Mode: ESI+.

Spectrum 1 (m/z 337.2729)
# Intense (above 20% of base peak)
337.273 [C21H37O3+ (precursor)],109.101 [C8H13+],95.086 [C7H11+],81.070 [C6H9+]
# Moderate (5-20%)
133.101 [C10H13+],123.117 [C9H15+],121.101 [C9H13+],119.085 [C9H11+],107.085 [C8H11+],97.101 [C7H13+],93.070 [C7H9+],91.054 [C7H7+],83.086 [C6H11+],79.055 [C6H7+]
Annotation: Tentatively the lipid MG 18:2 (C21H38O4, [M+H-H2O]+). RT 4.9 min.

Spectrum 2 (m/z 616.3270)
# Intense (above 20% of base peak)
469.273 [C24H41N2O5S+]
# Moderate (5-20%)
541.292,366.247,340.230 [C19H34NO2S+],309.188 [C18H29O2S+],277.216 [C18H29O2+],231.044,170.100 [C9H16NS+],116.016 [C4H6NOS+]
# Faint (below 5%)
384.257,334.221,308.258,308.204,117.091
Annotation: Best ion formula, uncertain: C29H50N3O9S+. A better scan would help confirm this. RT 4.5 min.

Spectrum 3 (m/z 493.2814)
# Intense (above 20% of base peak)
493.281 [C28H37N4O4+ (precursor)],265.086 [C17H13O3+]
# Moderate (5-20%)
464.253 [C27H34N3O4+ (CH3N lost)],251.070 [C16H11O3+],229.202 [C11H25N4O+],155.118 [C8H15N2O+],120.057 [C8H8O+•],119.049 [C8H7O+],98.097 [C6H12N+]
# Faint (below 5%)
476.255 [C28H34N3O4+ (NH3 lost)],450.238 [C26H32N3O4+ (C2H5N lost)],322.144 [C20H20NO3+],214.192 [C11H24N3O+],100.076 [C5H10NO+]
Annotation: Tentatively O=C1C2c3cc(ccc3OC2c2ccc(O)cc2)C2CC(O)=NCCCN1CCCCNCCCN2 or a related isomer (C28H36N4O4, [M+H]+). Likely class: 2-arylbenzofuran flavonoids. RT 4.6 min.
Possible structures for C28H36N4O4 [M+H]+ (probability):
  O=C1C2c3cc(ccc3OC2c2ccc(O)cc2)C2CC(O)=NCCCN1CCCCNCCCN2 (35%)
  O=C1CC2NCCCNCCCCN(CCCN1)C(=O)C=Cc1ccc(O)c(c1)Oc1ccc2cc1 (12%)
  O=C1CC2NCCCNCCCCN(CCCN1)C(=O)C1c3c(cccc32)OC1c1ccc(O)cc1 (11%)
  O=C1CC2NCCCCNCCCN(CCCN1)C(=O)C1c3cc2ccc3OC1c1ccc(O)cc1 (6%)
  not listed (36%)

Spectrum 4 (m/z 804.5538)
# Intense (above 20% of base peak)
804.553 [C44H80NNaO8P+ (precursor)],745.479 [C41H71NaO8P+ (C3H9N lost)],621.486,146.982 [C2H5NaO4P+],86.097 [C5H12N+]
# Moderate (5-20%)
599.502,109.101 [C8H13+],95.086 [C7H11+],81.070 [C6H9+]
# Faint (below 5%)
123.117,121.101,105.070,93.070,79.054
Annotation: Tentatively the lipid PC 36:4 (C44H80NO8P, [M+Na]+). RT 5.2 min.

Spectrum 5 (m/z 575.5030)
# Intense (above 20% of base peak)
575.503 [C37H67O4+ (precursor)],109.101 [C8H13+],95.086 [C7H11+],81.070 [C6H9+]
# Moderate (5-20%)
263.237 [C18H31O+],123.117 [C9H15+],121.101 [C9H13+],107.085 [C8H11+],97.101 [C7H13+],93.070 [C7H9+],91.054 [C7H7+],85.101 [C6H13+],83.086 [C6H11+],79.054 [C6H7+]
Annotation: Best ion formula, uncertain: C37H67O4+. This spectrum alone may not be enough to confirm it. RT 5.2 min.

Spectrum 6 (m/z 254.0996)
# Intense (above 20% of base peak)
172.097 [C8H14NO3+ (C2H3NaO2 lost)],87.044 [C4H7O2+]
# Moderate (5-20%)
254.099 [C10H17NNaO5+ (precursor)],194.079 [C8H13NNaO3+ (C2H4O2 lost)],186.113 [C9H16NO3+ (CHNaO2 lost)],101.059 [C5H9O2+]
# Faint (below 5%)
158.081
Annotation: [M+Na]+ of C10H17NO5; best candidate, uncertain: 2-[acetyl(2-acetyloxyethyl)amino]ethyl acetate, CC(=O)OCCN(CCOC(C)=O)C(C)=O. RT 4.8 min.
Possible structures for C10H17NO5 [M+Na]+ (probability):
  2-[acetyl(2-acetyloxyethyl)amino]ethyl acetate, CC(=O)OCCN(CCOC(C)=O)C(C)=O (65%)
  not listed (35%)

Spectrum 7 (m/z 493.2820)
# Intense (above 20% of base peak)
493.281 [C28H37N4O4+ (precursor)],265.086 [C17H13O3+]
# Moderate (5-20%)
464.254 [C27H34N3O4+ (CH3N lost)],450.237 [C26H32N3O4+ (C2H5N lost)],322.142,251.070 [C16H11O3+],229.202 [C11H25N4O+],155.118 [C8H15N2O+],120.057 [C8H8O+•],119.049 [C8H7O+],112.112 [C7H14N+],100.076 [C5H10NO+],98.096 [C6H12N+]
# Faint (below 5%)
476.252
Annotation: Tentatively O=C1C2c3cc(ccc3OC2c2ccc(O)cc2)C2CC(O)=NCCCN1CCCCNCCCN2 or a related isomer (C28H36N4O4, [M+H]+). RT 4.8 min.
Possible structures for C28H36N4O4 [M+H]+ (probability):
  O=C1C2c3cc(ccc3OC2c2ccc(O)cc2)C2CC(O)=NCCCN1CCCCNCCCN2 (35%)
  O=C1CC2NCCCNCCCCN(CCCN1)C(=O)C=Cc1ccc(O)c(c1)Oc1ccc2cc1 (12%)
  O=C1CC2NCCCNCCCCN(CCCN1)C(=O)C1c3c(cccc32)OC1c1ccc(O)cc1 (11%)
  O=C1CC2NCCCCNCCCN(CCCN1)C(=O)C1c3cc2ccc3OC1c1ccc(O)cc1 (6%)
  not listed (36%)

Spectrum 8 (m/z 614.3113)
# Intense (above 20% of base peak)
467.258 [C24H39N2O5S+],398.187 [C19H30N2O5S+•],296.167 [C16H26NO2S+]
# Moderate (5-20%)
539.279 [C27H43N2O7S+ (C2H5NO2 lost)],399.195 [C19H31N2O5S+],382.240 [C21H36NO3S+],364.230 [C21H34NO2S+],275.200 [C18H27O2+],270.103 [C18H12N3+],264.141 [C15H22NOS+],231.044,168.084 [C9H14NS+],81.070 [C6H9+]
# Faint (below 5%)
271.112
Annotation: Ion C29H48N3O9S+, likely [M+H]+ of C29H47N3O9S; structure open. This ion alone may not settle the call. RT 4.4 min.

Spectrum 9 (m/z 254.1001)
# Intense (above 20% of base peak)
172.097 [C8H14NO3+ (C2H3NaO2 lost)],87.044 [C4H7O2+]
# Moderate (5-20%)
254.100 [C10H17NNaO5+ (precursor)],194.079 [C8H13NNaO3+ (C2H4O2 lost)],186.113 [C9H16NO3+ (CHNaO2 lost)],101.060 [C5H9O2+]
# Faint (below 5%)
226.144
Annotation: [M+Na]+ of C10H17NO5; best candidate, uncertain: 2-[acetyl(2-acetyloxyethyl)amino]ethyl acetate, CC(=O)OCCN(CCOC(C)=O)C(C)=O. RT 4.4 min.
Possible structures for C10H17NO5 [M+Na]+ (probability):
  2-[acetyl(2-acetyloxyethyl)amino]ethyl acetate, CC(=O)OCCN(CCOC(C)=O)C(C)=O (65%)
  not listed (35%)

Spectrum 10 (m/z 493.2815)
# Intense (above 20% of base peak)
493.281 [C28H37N4O4+ (precursor)],265.086 [C17H13O3+]
# Moderate (5-20%)
464.254 [C27H34N3O4+ (CH3N lost)],450.240 [C26H32N3O4+ (C2H5N lost)],251.070 [C16H11O3+],229.202 [C11H25N4O+],155.118 [C8H15N2O+],120.057 [C8H8O+•],119.049 [C8H7O+],112.112 [C7H14N+],98.096 [C6H12N+]
# Faint (below 5%)
322.144 [C20H20NO3+],214.191 [C11H24N3O+],100.076 [C5H10NO+]
Annotation: Tentatively O=C1C2c3cc(ccc3OC2c2ccc(O)cc2)C2CC(O)=NCCCN1CCCCNCCCN2 or a related isomer (C28H36N4O4, [M+H]+). RT 4.4 min.
Possible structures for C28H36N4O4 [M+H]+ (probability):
  O=C1C2c3cc(ccc3OC2c2ccc(O)cc2)C2CC(O)=NCCCN1CCCCNCCCN2 (35%)
  O=C1CC2NCCCNCCCCN(CCCN1)C(=O)C=Cc1ccc(O)c(c1)Oc1ccc2cc1 (12%)
  O=C1CC2NCCCNCCCCN(CCCN1)C(=O)C1c3c(cccc32)OC1c1ccc(O)cc1 (11%)
  O=C1CC2NCCCCNCCCN(CCCN1)C(=O)C1c3cc2ccc3OC1c1ccc(O)cc1 (6%)
  not listed (36%)

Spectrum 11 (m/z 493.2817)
# Intense (above 20% of base peak)
493.282 [C28H37N4O4+ (precursor)],265.086 [C17H13O3+]
# Moderate (5-20%)
464.254 [C27H34N3O4+ (CH3N lost)],450.239 [C26H32N3O4+ (C2H5N lost)],251.070 [C16H11O3+],229.203 [C11H25N4O+],155.118 [C8H15N2O+],119.049 [C8H7O+],100.076 [C5H10NO+],98.096 [C6H12N+]
# Faint (below 5%)
476.255 [C28H34N3O4+ (NH3 lost)],322.144 [C20H20NO3+],214.192 [C11H24N3O+],120.057 [C8H8O+•]
Annotation: Tentatively O=C1C2c3cc(ccc3OC2c2ccc(O)cc2)C2CC(O)=NCCCN1CCCCNCCCN2 or a related isomer (C28H36N4O4, [M+H]+). RT 4.5 min.
Possible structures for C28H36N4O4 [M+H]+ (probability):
  O=C1C2c3cc(ccc3OC2c2ccc(O)cc2)C2CC(O)=NCCCN1CCCCNCCCN2 (35%)
  O=C1CC2NCCCNCCCCN(CCCN1)C(=O)C=Cc1ccc(O)c(c1)Oc1ccc2cc1 (12%)
  O=C1CC2NCCCNCCCCN(CCCN1)C(=O)C1c3c(cccc32)OC1c1ccc(O)cc1 (11%)
  O=C1CC2NCCCCNCCCN(CCCN1)C(=O)C1c3cc2ccc3OC1c1ccc(O)cc1 (6%)
  not listed (36%)

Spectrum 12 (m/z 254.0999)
# Intense (above 20% of base peak)
172.097 [C8H14NO3+ (C2H3NaO2 lost)],87.044 [C4H7O2+]
# Moderate (5-20%)
254.099 [C10H17NNaO5+ (precursor)],186.113 [C9H16NO3+ (CHNaO2 lost)],101.060 [C5H9O2+]
# Faint (below 5%)
194.079 [C8H13NNaO3+ (C2H4O2 lost)]
Annotation: [M+Na]+ of C10H17NO5; best candidate, uncertain: 2-[acetyl(2-acetyloxyethyl)amino]ethyl acetate, CC(=O)OCCN(CCOC(C)=O)C(C)=O. Likely class: Carboxylic acids and derivatives. RT 4.7 min.
Possible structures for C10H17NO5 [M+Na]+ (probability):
  2-[acetyl(2-acetyloxyethyl)amino]ethyl acetate, CC(=O)OCCN(CCOC(C)=O)C(C)=O (65%)
  not listed (35%)

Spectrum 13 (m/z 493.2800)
# Intense (above 20% of base peak)
493.281 [C28H37N4O4+ (precursor)],265.086 [C17H13O3+]
# Moderate (5-20%)
464.255 [C27H34N3O4+ (CH3N lost)],450.237 [C26H32N3O4+ (C2H5N lost)],251.070 [C16H11O3+],229.203 [C11H25N4O+],155.118 [C8H15N2O+],120.057 [C8H8O+•],119.049 [C8H7O+],112.112 [C7H14N+],100.076 [C5H10NO+],98.097 [C6H12N+]
# Faint (below 5%)
476.253 [C28H34N3O4+ (NH3 lost)],419.196 [C25H27N2O4+ (C3H10N2 lost)]
Annotation: Tentatively O=C1C2c3cc(ccc3OC2c2ccc(O)cc2)C2CC(O)=NCCCN1CCCCNCCCN2 or a related isomer (C28H36N4O4, [M+H]+). Likely class: 2-arylbenzofuran flavonoids. RT 5.0 min.
Possible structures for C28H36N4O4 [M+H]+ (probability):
  O=C1C2c3cc(ccc3OC2c2ccc(O)cc2)C2CC(O)=NCCCN1CCCCNCCCN2 (35%)
  O=C1CC2NCCCNCCCCN(CCCN1)C(=O)C=Cc1ccc(O)c(c1)Oc1ccc2cc1 (12%)
  O=C1CC2NCCCNCCCCN(CCCN1)C(=O)C1c3c(cccc32)OC1c1ccc(O)cc1 (11%)
  O=C1CC2NCCCCNCCCN(CCCN1)C(=O)C1c3cc2ccc3OC1c1ccc(O)cc1 (6%)
  not listed (36%)

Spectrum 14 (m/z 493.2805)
# Intense (above 20% of base peak)
493.281 [C28H37N4O4+ (precursor)],265.086 [C17H13O3+]
# Moderate (5-20%)
464.255 [C27H34N3O4+ (CH3N lost)],251.070 [C16H11O3+],229.203 [C11H25N4O+],214.192 [C11H24N3O+],155.118 [C8H15N2O+],120.057 [C8H8O+•],119.049 [C8H7O+],112.112 [C7H14N+],100.076 [C5H10NO+],98.097 [C6H12N+]
# Faint (below 5%)
476.252 [C28H34N3O4+ (NH3 lost)],450.240 [C26H32N3O4+ (C2H5N lost)]
Annotation: Tentatively O=C1C2c3cc(ccc3OC2c2ccc(O)cc2)C2CC(O)=NCCCN1CCCCNCCCN2 or a related isomer (C28H36N4O4, [M+H]+). Likely class: 2-arylbenzofuran flavonoids. RT 4.4 min.
Possible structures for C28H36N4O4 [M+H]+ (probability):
  O=C1C2c3cc(ccc3OC2c2ccc(O)cc2)C2CC(O)=NCCCN1CCCCNCCCN2 (35%)
  O=C1CC2NCCCNCCCCN(CCCN1)C(=O)C=Cc1ccc(O)c(c1)Oc1ccc2cc1 (12%)
  O=C1CC2NCCCNCCCCN(CCCN1)C(=O)C1c3c(cccc32)OC1c1ccc(O)cc1 (11%)
  O=C1CC2NCCCCNCCCN(CCCN1)C(=O)C1c3cc2ccc3OC1c1ccc(O)cc1 (6%)
  not listed (36%)

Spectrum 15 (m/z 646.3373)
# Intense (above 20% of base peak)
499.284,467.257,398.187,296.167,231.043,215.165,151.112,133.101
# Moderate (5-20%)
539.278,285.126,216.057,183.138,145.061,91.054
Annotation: Low-mass fragments fit 151.112 C10H15O+, 145.061 C5H9N2O3+, 133.101 C10H13+, 91.054 C7H7+. Candidate ion formulas, none certain: C30H52N3O10S+ (score 0.18, explains 100%). RT 4.3 min.

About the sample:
Organism or sample type: Zea mays
Mass spectrometer: Q-Exactive
Preparation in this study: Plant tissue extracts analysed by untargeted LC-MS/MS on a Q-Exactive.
Sample metadata: treatment: uninoculated control; time: time point T4; material: sprout
Title: Corn Time Laps II
